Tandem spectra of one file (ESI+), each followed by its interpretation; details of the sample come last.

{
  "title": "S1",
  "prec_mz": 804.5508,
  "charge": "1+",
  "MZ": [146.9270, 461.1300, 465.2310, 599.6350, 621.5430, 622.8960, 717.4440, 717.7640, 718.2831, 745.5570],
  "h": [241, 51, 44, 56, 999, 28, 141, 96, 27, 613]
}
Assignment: Likely formula C44H80NO8P ([M+Na]+, ion C44H80NNaO8P+). A better scan would help confirm this. RT 9.6 min.
Peak formulas, by exact mass: m/z 717.4440 C39H67NaO8P+ (loss of C5H13N)

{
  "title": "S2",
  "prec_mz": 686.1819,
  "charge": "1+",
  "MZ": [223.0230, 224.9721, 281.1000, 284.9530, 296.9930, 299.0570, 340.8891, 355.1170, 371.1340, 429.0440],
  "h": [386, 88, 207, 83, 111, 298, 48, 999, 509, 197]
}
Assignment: Likely siloxane background ion. A better scan would help confirm this. RT 9.6 min.

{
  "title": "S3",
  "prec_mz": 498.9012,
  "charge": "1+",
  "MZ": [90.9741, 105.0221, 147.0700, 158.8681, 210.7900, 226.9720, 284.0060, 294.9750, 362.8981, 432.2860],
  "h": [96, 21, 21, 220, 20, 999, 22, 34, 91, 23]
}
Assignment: Likely inorganic or metal-containing ion. RT 9.6 min.

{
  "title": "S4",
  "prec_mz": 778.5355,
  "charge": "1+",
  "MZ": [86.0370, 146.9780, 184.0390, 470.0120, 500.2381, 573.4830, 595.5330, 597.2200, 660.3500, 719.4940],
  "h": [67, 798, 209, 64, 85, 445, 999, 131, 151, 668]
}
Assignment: Tentatively the lipid PC 34:3 (C42H78NO8P, [M+Na]+). RT 9.6 min.

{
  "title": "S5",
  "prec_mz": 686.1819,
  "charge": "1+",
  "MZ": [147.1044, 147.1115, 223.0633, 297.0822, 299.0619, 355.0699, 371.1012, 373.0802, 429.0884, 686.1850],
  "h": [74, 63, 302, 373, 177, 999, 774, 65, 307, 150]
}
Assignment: Likely siloxane background ion. RT 9.6 min.

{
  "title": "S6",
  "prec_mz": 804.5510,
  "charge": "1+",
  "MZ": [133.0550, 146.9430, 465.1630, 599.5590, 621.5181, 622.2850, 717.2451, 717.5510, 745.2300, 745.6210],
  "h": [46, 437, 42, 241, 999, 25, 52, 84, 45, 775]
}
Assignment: Composition C44H80NNaO8P+; not identified further. A better scan would help confirm this. RT 9.5 min.

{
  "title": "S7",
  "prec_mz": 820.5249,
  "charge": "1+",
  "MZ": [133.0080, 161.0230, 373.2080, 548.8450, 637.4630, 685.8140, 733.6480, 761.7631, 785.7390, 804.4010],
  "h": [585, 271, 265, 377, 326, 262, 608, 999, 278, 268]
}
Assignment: Ion formula probably C44H80KNO8P+. This ion alone may not settle the call. RT 9.5 min.

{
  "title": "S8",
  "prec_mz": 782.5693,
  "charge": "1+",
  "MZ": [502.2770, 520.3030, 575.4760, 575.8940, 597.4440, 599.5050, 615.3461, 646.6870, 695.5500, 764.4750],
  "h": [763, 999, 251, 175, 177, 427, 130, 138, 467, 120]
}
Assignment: Ion formula probably C44H81NO8P+. RT 9.5 min.

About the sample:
Organism or sample type: Komagataella phaffii
Mass spectrometer: Orbitrap ID-X
Study design: Lipidomics of the yeast Komagataella phaffii by reverse-phase LC-MS/MS and MSn on an Orbitrap ID-X. The data set serves lipid annotation using MS3 fragmentation; no experimental groups are compared.
Method: reverse phase, positive mode, MSn (MS3) on Orbitrap ID-X
Material: yeast cells
Dataset: Komagataella phaffii lipids RP IDX
MassIVE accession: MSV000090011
